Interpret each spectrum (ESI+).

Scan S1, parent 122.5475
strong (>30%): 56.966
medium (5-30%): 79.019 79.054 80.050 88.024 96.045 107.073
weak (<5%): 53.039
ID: No confident match or formula. Retention 1407 s.

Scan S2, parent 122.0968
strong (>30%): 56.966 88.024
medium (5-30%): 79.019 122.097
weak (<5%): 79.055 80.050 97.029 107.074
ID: Composition C8H12N+; not identified further. A better scan would help confirm this. Some main peaks are unassigned, so the spectrum may be mixed. Retention 1407 s.

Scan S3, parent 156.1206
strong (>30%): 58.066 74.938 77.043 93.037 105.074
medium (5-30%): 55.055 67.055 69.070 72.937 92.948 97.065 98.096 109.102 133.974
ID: Unassigned. Retention 1408 s.

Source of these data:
Instrument: Thermo-Fisher Q-Orbitrap MS/MS
Preparation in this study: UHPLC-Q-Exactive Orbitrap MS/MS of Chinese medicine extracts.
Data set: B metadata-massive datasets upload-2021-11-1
